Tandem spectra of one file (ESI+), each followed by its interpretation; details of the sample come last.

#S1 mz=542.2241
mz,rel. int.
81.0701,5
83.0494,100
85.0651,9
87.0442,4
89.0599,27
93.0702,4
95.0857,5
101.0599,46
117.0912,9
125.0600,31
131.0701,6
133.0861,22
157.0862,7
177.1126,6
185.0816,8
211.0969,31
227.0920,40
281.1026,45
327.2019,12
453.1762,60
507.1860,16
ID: [M+NH4]+ of C25H32O12, probably C=CC(=O)OCC(CO)(COCC(COC(=O)C=C)(COC(=O)C=C)COC(=O)C=C)COC(=O)C=C. Eluted at 568 s.
Assigned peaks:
- 81.0701: C6H9+
- 83.0494: C5H7O+
- 85.0651: C5H9O+
- 87.0442: C4H7O2+ (piece *COC(=O)C=C)
- 89.0599: C4H9O2+
- 93.0702: C7H9+
- 95.0857: C7H11+
- 101.0599: C5H9O2+
- 117.0912: C6H13O2+
- 125.0600: C7H9O2+
- 131.0701: C6H11O3+
- 157.0862: C8H13O3+
- 177.1126: C8H17O4+
- 185.0816: C9H13O4+
- 211.0969: C11H15O4+
- 227.0920: C11H15O5+ (piece *CC(CO)(COC(=O)C=C)COC(=O)C=C)
- 281.1026: C14H17O6+ (piece *CC(COC(=O)C=C)(COC(=O)C=C)COC(=O)C=C)
- 453.1762: C22H29O10+ (C3H7NO2 lost)
- 507.1860: C25H31O11+ (H2O + NH3 lost)
Possible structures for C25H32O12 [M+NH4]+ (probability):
- C=CC(=O)OCC(CO)(COCC(COC(=O)C=C)(COC(=O)C=C)COC(=O)C=C)COC(=O)C=C: 71%
- none of these: 29%

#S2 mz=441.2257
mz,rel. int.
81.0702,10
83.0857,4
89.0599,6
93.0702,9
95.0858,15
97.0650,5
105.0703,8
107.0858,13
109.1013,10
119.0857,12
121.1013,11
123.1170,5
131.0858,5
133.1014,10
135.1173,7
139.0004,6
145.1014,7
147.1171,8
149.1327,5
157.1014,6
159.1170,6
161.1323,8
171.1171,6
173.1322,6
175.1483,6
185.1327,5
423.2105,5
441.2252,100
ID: [M+Na]+ of C24H34O6; a weak lead is CC(C)C1=CC23CCC4C(C)(C(=O)O)CCCC4(C)C2CC1C(C(=O)O)C3C(=O)O or something close to it. This ion alone may not settle the call. Eluted at 571 s.
Assigned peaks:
- 81.0702: C6H9+
- 83.0857: C6H11+
- 93.0702: C7H9+
- 95.0858: C7H11+
- 97.0650: C6H9O+
- 105.0703: C8H9+
- 107.0858: C8H11+
- 109.1013: C8H13+
- 119.0857: C9H11+
- 121.1013: C9H13+
- 123.1170: C9H15+
- 131.0858: C10H11+
- 135.1173: C10H15+
- 139.0004: C4H4NaO4+
- 145.1014: C11H13+
- 147.1171: C11H15+
- 149.1327: C11H17+
- 157.1014: C12H13+
- 159.1170: C12H15+
- 161.1323: C12H17+
- 171.1171: C13H15+
- 173.1322: C13H17+
- 175.1483: C13H19+
- 185.1327: C14H17+
- 441.2252: precursor

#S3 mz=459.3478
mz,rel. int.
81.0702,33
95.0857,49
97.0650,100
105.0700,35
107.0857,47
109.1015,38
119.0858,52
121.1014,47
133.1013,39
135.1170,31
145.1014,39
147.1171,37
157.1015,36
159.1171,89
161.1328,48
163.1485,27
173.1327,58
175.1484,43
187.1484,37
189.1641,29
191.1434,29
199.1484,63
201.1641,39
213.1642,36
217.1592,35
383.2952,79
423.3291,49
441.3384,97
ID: Mass differences fit H2O to 441.3384. Fragments with one fitting formula: 173.1327 C13H17+, 163.1485 C12H19+, 161.1328 C12H17+, 159.1171 C12H15+, 157.1015 C12H13+, 147.1171 C11H15+, 145.1014 C11H13+, 135.1170 C10H15+, 121.1014 C9H13+, 119.0858 C9H11+, 109.1015 C8H13+, 107.0857 C8H11+, 105.0700 C8H9+, 97.0650 C6H9O+, 95.0857 C7H11+, 81.0702 C6H9+. Formula: undetermined. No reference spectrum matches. Eluted at 572 s.

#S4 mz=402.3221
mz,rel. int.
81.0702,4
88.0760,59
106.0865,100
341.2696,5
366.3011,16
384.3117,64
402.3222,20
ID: A weak lead: FA 18:1;O2 amide of diethanolamine, C22H43NO5, [M+H]+. Eluted at 573 s.
Assigned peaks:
- 81.0702: C6H9+
- 88.0760: C4H10NO+
- 106.0865: C4H12NO2+
- 341.2696: C20H37O4+ (C2H7NO lost)
- 366.3011: C22H40NO3+ (2 H2O lost)
- 384.3117: C22H42NO4+ (H2O lost)
- 402.3222: precursor

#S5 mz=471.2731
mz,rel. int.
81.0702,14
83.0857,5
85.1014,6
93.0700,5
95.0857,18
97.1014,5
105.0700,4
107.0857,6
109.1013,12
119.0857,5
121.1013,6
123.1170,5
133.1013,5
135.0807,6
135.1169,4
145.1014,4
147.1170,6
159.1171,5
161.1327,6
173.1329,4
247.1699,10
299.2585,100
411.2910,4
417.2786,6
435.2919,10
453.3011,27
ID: Fragments with one fitting formula: 161.1327 C12H17+, 147.1170 C11H15+, 135.0807 C9H11O+, 123.1170 C9H15+, 121.1013 C9H13+, 109.1013 C8H13+, 107.0857 C8H11+, 97.1014 C7H13+, 95.0857 C7H11+, 85.1014 C6H13+, 83.0857 C6H11+, 81.0702 C6H9+. Candidate ion formulas, none certain: C21H44O9P+ 0.13. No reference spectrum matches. Eluted at 576 s.

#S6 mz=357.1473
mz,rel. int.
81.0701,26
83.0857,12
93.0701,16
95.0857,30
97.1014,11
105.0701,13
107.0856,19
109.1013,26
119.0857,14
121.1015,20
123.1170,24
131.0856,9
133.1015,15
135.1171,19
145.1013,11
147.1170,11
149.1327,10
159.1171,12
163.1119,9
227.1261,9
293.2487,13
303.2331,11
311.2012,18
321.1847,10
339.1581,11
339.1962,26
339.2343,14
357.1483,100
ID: Fragments with one fitting formula: 163.1119 C11H15O+, 159.1171 C12H15+, 149.1327 C11H17+, 147.1170 C11H15+, 145.1013 C11H13+, 135.1171 C10H15+, 131.0856 C10H11+, 123.1170 C9H15+, 121.1015 C9H13+, 119.0857 C9H11+, 109.1013 C8H13+, 107.0856 C8H11+, 105.0701 C8H9+, 97.1014 C7H13+, 95.0857 C7H11+, 93.0701 C7H9+, 83.0857 C6H11+, 81.0701 C6H9+. Formula: undetermined. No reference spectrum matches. Eluted at 583 s.

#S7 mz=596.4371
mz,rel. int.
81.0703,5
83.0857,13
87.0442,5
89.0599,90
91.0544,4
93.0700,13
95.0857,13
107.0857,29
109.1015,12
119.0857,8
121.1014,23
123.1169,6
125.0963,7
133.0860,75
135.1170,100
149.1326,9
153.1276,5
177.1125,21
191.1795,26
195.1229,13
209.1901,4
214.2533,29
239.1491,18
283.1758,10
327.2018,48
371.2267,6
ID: Ion formula probably C30H62NO10+. Eluted at 584 s.
Assigned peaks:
- 81.0703: C6H9+
- 83.0857: C6H11+
- 87.0442: C4H7O2+
- 89.0599: C4H9O2+
- 91.0544: C7H7+
- 93.0700: C7H9+
- 95.0857: C7H11+
- 107.0857: C8H11+
- 109.1015: C8H13+
- 119.0857: C9H11+
- 121.1014: C9H13+
- 123.1169: C9H15+
- 125.0963: C8H13O+
- 135.1170: C10H15+
- 149.1326: C11H17+
- 153.1276: C10H17O+
- 177.1125: C8H17O4+
- 191.1795: C14H23+
- 195.1229: C8H19O5+
- 209.1901: C14H25O+
- 214.2533: C14H32N+
- 239.1491: C10H23O6+
- 283.1758: C12H27O7+
- 327.2018: C14H31O8+

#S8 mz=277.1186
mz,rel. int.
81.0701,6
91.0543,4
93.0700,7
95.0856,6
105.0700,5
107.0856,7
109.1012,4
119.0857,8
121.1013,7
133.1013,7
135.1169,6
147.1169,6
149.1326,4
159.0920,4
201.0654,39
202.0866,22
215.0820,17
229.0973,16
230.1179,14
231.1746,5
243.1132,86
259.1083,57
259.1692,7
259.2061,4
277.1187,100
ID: Likely formula C14H16N2O4 ([M+H]+, ion C14H17N2O4+). Eluted at 586 s.
Assigned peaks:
- 81.0701: C6H9+ (C8H8N2O4 lost)
- 91.0543: C7H7+ (C7H10N2O4 lost)
- 93.0700: C7H9+ (C7H8N2O4 lost)
- 95.0856: C7H11+ (C7H6N2O4 lost)
- 105.0700: C8H9+ (C6H8N2O4 lost)
- 107.0856: C8H11+ (C6H6N2O4 lost)
- 109.1012: C8H13+ (C6H4N2O4 lost)
- 119.0857: C9H11+ (C5H6N2O4 lost)
- 121.1013: C9H13+ (C5H4N2O4 lost)
- 135.1169: C10H15+ (C4H2N2O4 lost)
- 147.1169: C11H15+ (C3H2N2O4 lost)
- 149.1326: C11H17+ (C3N2O4 lost)
- 159.0920: C10H11N2+ (C4H6O4 lost)
- 201.0654: C11H9N2O2+ (C3H8O2 lost)
- 202.0866: C12H12NO2+ (C2H5NO2 lost)
- 215.0820: C12H11N2O2+ (C2H6O2 lost)
- 229.0973: C13H13N2O2+ (CH4O2 lost)
- 259.1083: C14H15N2O3+ (H2O lost)
- 277.1187: precursor
Possible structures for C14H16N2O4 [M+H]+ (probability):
- 7-(diethylamino)-4-methyl-6-nitrochromen-2-one, CCN(CC)c1cc2oc(=O)cc(C)c2cc1[N+](=O)[O-]: 18%
- none of these: 82%

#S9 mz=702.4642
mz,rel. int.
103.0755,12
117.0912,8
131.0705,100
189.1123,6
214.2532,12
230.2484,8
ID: Likely formula C33H64O14 ([M+NH4]+, ion C33H68NO14+). Eluted at 586 s.
Assigned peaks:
- 103.0755: C5H11O2+
- 117.0912: C6H13O2+
- 131.0705: C6H11O3+
- 189.1123: C9H17O4+
- 214.2532: C14H32N+
- 230.2484: C14H32NO+

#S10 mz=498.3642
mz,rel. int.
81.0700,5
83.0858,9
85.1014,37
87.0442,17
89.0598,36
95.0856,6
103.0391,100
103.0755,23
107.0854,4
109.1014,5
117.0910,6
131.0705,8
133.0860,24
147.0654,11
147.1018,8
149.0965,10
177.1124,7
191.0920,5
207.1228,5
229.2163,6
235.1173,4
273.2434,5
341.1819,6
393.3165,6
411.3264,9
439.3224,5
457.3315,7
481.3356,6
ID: [M+NH4]+ of C24H48O9; a weak lead is CCCCCCCCCCOCCOCCOCCOCCOCCOCCOCC(=O)O or something close to it. Eluted at 611 s.
Assigned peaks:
- 81.0700: C6H9+
- 83.0858: C6H11+
- 85.1014: C6H13+
- 87.0442: C4H7O2+
- 89.0598: C4H9O2+
- 95.0856: C7H11+
- 103.0391: C4H7O3+
- 103.0755: C5H11O2+
- 107.0854: C8H11+
- 109.1014: C8H13+
- 117.0910: C6H13O2+
- 131.0705: C6H11O3+
- 147.0654: C6H11O4+
- 147.1018: C7H15O3+
- 149.0965: C10H13O+
- 177.1124: C8H17O4+
- 191.0920: C8H15O5+
- 207.1228: C9H19O5+
- 229.2163: C14H29O2+
- 235.1173: C10H19O6+
- 273.2434: C16H33O3+
- 341.1819: C14H29O9+ (C10H23N lost)
Possible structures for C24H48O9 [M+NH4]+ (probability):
- CCCCCCCCCCOCCOCCOCCOCCOCCOCCOCC(=O)O: 67%
- none of these: 33%

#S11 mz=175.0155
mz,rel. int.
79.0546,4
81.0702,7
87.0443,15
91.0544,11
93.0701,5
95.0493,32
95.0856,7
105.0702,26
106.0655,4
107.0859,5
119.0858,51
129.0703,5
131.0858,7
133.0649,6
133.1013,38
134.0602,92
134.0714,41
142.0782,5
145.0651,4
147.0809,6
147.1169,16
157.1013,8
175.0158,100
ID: Ion formula probably C6H8O4P+. This spectrum alone may not be enough to confirm it. Eluted at 615 s.

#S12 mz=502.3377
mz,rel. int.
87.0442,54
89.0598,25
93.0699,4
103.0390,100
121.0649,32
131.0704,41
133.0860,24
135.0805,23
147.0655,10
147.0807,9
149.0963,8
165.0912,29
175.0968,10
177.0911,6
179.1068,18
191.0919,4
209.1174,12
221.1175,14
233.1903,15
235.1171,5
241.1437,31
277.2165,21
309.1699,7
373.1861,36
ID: Tentatively CC(C)(C)CC(C)(C)c1ccc(OCCOCCOCCOCCOCCOCC(=O)O)cc1 (C26H44O8, [M+NH4]+). Eluted at 624 s.
Assigned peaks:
- 87.0442: C4H7O2+
- 89.0598: C4H9O2+
- 93.0699: C7H9+
- 103.0390: C4H7O3+
- 121.0649: C8H9O+
- 131.0704: C6H11O3+
- 135.0805: C9H11O+
- 147.0655: C6H11O4+
- 147.0807: C10H11O+
- 149.0963: C10H13O+
- 165.0912: C10H13O2+
- 175.0968: C8H15O4+
- 177.0911: C11H13O2+
- 179.1068: C11H15O2+
- 191.0919: C8H15O5+
- 209.1174: C12H17O3+
- 221.1175: C13H17O3+
- 233.1903: C16H25O+
- 235.1171: C10H19O6+
- 241.1437: C13H21O4+
- 277.2165: C18H29O2+
- 373.1861: C18H29O8+ (C8H19N lost)
Possible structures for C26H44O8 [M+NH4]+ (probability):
- CC(C)(C)CC(C)(C)c1ccc(OCCOCCOCCOCCOCCOCC(=O)O)cc1: 59%
- CCCCCCCCc1ccc(OCCOCCOCCOCCOCCOCC(=O)O)cc1: 12%
- CCCCCC(C)(C)c1ccc(OCCOCCOCCOCCOCCOCC(=O)O)cc1: 3%
- none of these: 26%

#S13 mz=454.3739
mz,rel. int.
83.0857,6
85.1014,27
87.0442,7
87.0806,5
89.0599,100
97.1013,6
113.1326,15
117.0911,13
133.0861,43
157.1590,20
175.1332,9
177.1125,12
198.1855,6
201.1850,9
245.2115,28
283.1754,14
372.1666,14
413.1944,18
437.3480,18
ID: [M+NH4]+ of C23H48O7; a weak lead is CCCCCCCCCCCOCCOCCOCCOCCOCCOCCO or something close to it. Eluted at 627 s.
Assigned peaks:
- 83.0857: C6H11+
- 85.1014: C6H13+
- 87.0442: C4H7O2+
- 87.0806: C5H11O+
- 89.0599: C4H9O2+
- 97.1013: C7H13+
- 113.1326: C8H17+
- 117.0911: C6H13O2+
- 157.1590: C10H21O+
- 175.1332: C9H19O3+
- 177.1125: C8H17O4+
- 198.1855: C12H24NO+
- 201.1850: C12H25O2+
- 245.2115: C14H29O3+
- 283.1754: C12H27O7+ (C11H25N lost)
- 437.3480: C23H49O7+ (NH3 lost)
Possible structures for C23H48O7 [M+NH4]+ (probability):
- CCCCCCCCCCCOCCOCCOCCOCCOCCOCCO: 62%
- none of these: 38%

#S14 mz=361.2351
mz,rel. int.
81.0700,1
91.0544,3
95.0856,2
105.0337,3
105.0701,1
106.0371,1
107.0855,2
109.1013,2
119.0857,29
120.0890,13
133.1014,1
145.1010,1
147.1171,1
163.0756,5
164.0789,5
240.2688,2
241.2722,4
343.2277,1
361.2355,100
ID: Likely formula C20H34O4 ([M+Na]+, ion C20H34NaO4+). Class: Benzene and substituted derivatives. This ion alone may not settle the call. Eluted at 627 s.
Assigned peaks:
- 81.0700: C6H9+
- 91.0544: C7H7+
- 95.0856: C7H11+
- 105.0337: C7H5O+
- 105.0701: C8H9+
- 107.0855: C8H11+
- 109.1013: C8H13+
- 119.0857: C9H11+
- 145.1010: C11H13+
- 147.1171: C11H15+
- 163.0756: C10H11O2+ (C10H23NaO2 lost)
- 361.2355: precursor

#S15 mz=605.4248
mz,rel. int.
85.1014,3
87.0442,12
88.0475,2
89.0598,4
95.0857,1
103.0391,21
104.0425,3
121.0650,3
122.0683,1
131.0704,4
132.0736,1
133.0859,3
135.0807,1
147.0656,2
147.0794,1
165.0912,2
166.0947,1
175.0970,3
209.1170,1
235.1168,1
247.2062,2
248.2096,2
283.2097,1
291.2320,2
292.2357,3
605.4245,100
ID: Likely formula C30H62O10 ([M+Na]+, ion C30H62NaO10+). This ion alone may not settle the call. Eluted at 635 s.
Assigned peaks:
- 85.1014: C6H13+
- 87.0442: C4H7O2+
- 89.0598: C4H9O2+
- 95.0857: C7H11+
- 103.0391: C4H7O3+
- 121.0650: C8H9O+
- 131.0704: C6H11O3+
- 135.0807: C9H11O+
- 147.0656: C6H11O4+
- 165.0912: C10H13O2+
- 175.0970: C8H15O4+
- 209.1170: C12H17O3+
- 247.2062: C17H27O+
- 291.2320: C19H31O2+
- 605.4245: precursor

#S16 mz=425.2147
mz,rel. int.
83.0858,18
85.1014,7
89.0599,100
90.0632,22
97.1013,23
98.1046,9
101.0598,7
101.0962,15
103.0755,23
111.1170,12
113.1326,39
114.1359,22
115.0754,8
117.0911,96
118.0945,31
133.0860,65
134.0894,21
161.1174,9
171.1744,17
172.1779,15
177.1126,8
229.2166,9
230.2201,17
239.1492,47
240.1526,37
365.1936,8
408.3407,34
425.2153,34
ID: Likely formula C20H34O8 ([M+Na]+, ion C20H34NaO8+). This scan alone may not settle the call. Eluted at 649 s.
Assigned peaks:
- 83.0858: C6H11+
- 85.1014: C6H13+
- 89.0599: C4H9O2+
- 97.1013: C7H13+
- 101.0598: C5H9O2+
- 101.0962: C6H13O+
- 103.0755: C5H11O2+
- 111.1170: C8H15+
- 113.1326: C8H17+
- 115.0754: C6H11O2+
- 117.0911: C6H13O2+
- 161.1174: C8H17O3+
- 171.1744: C11H23O+
- 177.1126: C8H17O4+
- 229.2166: C14H29O2+ (C6H5NaO6 lost)
- 239.1492: C10H23O6+ (C10H11NaO2 lost)
- 365.1936: C18H30NaO6+ (C2H4O2 lost)
- 425.2153: precursor

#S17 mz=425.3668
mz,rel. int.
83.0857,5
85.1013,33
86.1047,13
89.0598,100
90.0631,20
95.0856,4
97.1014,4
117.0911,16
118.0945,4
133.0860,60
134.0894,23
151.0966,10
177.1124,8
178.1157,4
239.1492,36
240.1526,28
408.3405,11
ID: [M+NH4]+ of C22H46O6; a weak lead is Laureth-5, CCCCCCCCCCCCOCCOCCOCCOCCOCCO or something close to it. What was isolated is the M+1 isotope of that ion. Eluted at 651 s.

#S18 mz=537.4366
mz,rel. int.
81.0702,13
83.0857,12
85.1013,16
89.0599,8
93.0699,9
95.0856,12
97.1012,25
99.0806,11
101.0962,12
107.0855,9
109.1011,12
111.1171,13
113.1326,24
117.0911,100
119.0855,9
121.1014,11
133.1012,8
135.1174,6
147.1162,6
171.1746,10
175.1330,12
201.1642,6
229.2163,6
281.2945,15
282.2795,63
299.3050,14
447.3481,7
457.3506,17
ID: Likely formula C29H60O8 ([M+H]+, ion C29H61O8+). Eluted at 685 s.
Assigned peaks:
- 81.0702: C6H9+
- 83.0857: C6H11+
- 85.1013: C6H13+
- 93.0699: C7H9+
- 95.0856: C7H11+
- 97.1012: C7H13+
- 99.0806: C6H11O+
- 101.0962: C6H13O+
- 107.0855: C8H11+
- 109.1011: C8H13+
- 111.1171: C8H15+
- 113.1326: C8H17+
- 117.0911: C6H13O2+
- 119.0855: C9H11+
- 121.1014: C9H13+
- 135.1174: C10H15+
- 147.1162: C11H15+
- 171.1746: C11H23O+
- 175.1330: C9H19O3+
- 201.1642: C15H21+
- 229.2163: C14H29O2+
Possible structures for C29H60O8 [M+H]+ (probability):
- CCCCCCCCOCC(C)OCC(C)OCC(C)OCC(C)OCC(C)OCC(C)OCC(C)O (in silico): 13%
- none of these: 87%

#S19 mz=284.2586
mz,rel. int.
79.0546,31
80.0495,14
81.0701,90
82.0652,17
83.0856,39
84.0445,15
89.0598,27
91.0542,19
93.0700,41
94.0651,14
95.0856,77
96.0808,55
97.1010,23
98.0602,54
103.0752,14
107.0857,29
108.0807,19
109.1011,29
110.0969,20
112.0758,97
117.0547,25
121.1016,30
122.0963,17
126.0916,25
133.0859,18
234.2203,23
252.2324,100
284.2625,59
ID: Ion formula probably C17H34NO2+. Eluted at 692 s.
Assigned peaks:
- 79.0546: C6H7+
- 80.0495: C5H6N+
- 81.0701: C6H9+
- 82.0652: C5H8N+
- 83.0856: C6H11+
- 84.0445: C4H6NO+
- 91.0542: C7H7+ (C10H27NO2 lost)
- 93.0700: C7H9+ (C10H25NO2 lost)
- 94.0651: C6H8N+ (C11H26O2 lost)
- 95.0856: C7H11+ (C10H23NO2 lost)
- 96.0808: C6H10N+ (C11H24O2 lost)
- 97.1010: C7H13+ (C10H21NO2 lost)
- 98.0602: C5H8NO+ (C12H26O lost)
- 103.0752: C5H11O2+ (C12H23N lost)
- 107.0857: C8H11+ (C9H23NO2 lost)
- 108.0807: C7H10N+ (C10H24O2 lost)
- 109.1011: C8H13+ (C9H21NO2 lost)
- 110.0969: C7H12N+ (C10H22O2 lost)
- 112.0758: C6H10NO+ (C11H24O lost)
- 121.1016: C9H13+ (C8H21NO2 lost)
- 122.0963: C8H12N+ (C9H22O2 lost)
- 126.0916: C7H12NO+ (C10H22O lost)
- 252.2324: C16H30NO+ (CH4O lost)

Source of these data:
Source given for the study: environmental samples
MS platform: Q Exactive
Preparation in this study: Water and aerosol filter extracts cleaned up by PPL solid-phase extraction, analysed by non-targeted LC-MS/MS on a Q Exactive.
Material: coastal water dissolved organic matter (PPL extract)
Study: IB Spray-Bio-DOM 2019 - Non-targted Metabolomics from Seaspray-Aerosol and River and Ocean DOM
